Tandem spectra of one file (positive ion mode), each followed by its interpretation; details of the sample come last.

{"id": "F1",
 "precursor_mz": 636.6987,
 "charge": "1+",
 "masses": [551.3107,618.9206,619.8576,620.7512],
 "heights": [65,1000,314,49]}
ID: Ion formula probably C43H90NO+. Eluted at 81.8 min.

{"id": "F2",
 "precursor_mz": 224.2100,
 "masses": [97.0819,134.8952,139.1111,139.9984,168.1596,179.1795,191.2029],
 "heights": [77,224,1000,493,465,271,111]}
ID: The ion is C13H26N3+. A better scan would help confirm this. Some main peaks are unassigned, so the spectrum may be mixed. Eluted at 81.8 min.

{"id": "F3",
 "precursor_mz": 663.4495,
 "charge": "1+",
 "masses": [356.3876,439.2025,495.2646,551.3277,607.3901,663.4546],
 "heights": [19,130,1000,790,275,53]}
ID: Likely Tris(2,4-di-tert-butylphenyl)phosphate, CC(C)(C)c1ccc(OP(=O)(Oc2ccc(C(C)(C)C)cc2C(C)(C)C)Oc2ccc(C(C)(C)C)cc2C(C)(C)C)c(C(C)(C)C)c1 (C42H63O4P, [M+H]+). Eluted at 81.8 min.
Assigned peaks: 439.2025 C26H32O4P+ | 495.2646 C30H40O4P+ | 551.3277 C34H48O4P+ | 607.3901 C38H56O4P+ (C4H8 lost) | 663.4546 C42H64O4P+ precursor
Possible structures for C42H63O4P [M+H]+ (probability): Tris(2,4-di-tert-butylphenyl)phosphate, CC(C)(C)c1ccc(OP(=O)(Oc2ccc(C(C)(C)C)cc2C(C)(C)C)Oc2ccc(C(C)(C)C)cc2C(C)(C)C)c(C(C)(C)C)c1 80% | tris(3,5-ditert-butylphenyl) phosphate, CC(C)(C)c1cc(OP(=O)(Oc2cc(C(C)(C)C)cc(C(C)(C)C)c2)Oc2cc(C(C)(C)C)cc(C(C)(C)C)c2)cc(C(C)(C)C)c1 4% | not listed 16%

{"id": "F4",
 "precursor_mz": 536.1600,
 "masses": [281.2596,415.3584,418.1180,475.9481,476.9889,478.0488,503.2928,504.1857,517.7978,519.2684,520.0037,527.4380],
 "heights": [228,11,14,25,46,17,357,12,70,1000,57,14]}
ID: Reads as siloxane background ion. A better scan would help confirm this. Eluted at 81.9 min.

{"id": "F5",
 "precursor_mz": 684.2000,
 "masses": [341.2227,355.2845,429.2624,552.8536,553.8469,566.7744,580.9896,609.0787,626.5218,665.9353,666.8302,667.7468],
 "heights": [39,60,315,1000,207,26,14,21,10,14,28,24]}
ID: Reads as siloxane background ion. A better scan would help confirm this. Eluted at 82.0 min.

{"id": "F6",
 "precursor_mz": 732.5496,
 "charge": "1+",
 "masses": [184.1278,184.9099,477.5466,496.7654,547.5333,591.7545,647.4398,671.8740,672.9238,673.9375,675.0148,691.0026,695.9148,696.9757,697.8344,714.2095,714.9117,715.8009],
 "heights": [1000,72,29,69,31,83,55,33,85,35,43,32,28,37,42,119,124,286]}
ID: Ion formula probably C40H79NO8P+. A better scan would help confirm this. Some main peaks are unassigned, so the spectrum may be mixed. Eluted at 82.1 min.

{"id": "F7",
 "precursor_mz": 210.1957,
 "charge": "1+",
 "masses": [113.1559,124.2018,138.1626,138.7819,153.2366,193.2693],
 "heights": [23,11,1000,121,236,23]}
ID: The ion is C12H24N3+. A better scan would help confirm this. Some main peaks are unassigned, so the spectrum may be mixed. Eluted at 82.2 min.

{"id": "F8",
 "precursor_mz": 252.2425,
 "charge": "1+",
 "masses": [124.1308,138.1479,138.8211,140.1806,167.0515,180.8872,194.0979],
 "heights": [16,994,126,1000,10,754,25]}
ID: The ion is C15H30N3+. A better scan would help confirm this. Some main peaks are unassigned, so the spectrum may be mixed. Eluted at 82.2 min.

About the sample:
Organism or sample type: Homo sapiens
Mass spectrometer: LTQ Orbitrap Velos
Study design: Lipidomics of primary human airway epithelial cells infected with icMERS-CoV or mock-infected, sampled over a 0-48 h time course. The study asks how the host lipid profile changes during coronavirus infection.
Treatment: mock infection
Method: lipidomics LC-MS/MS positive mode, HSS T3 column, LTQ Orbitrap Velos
Time: 0 h
Material: primary human airway epithelial cells
Data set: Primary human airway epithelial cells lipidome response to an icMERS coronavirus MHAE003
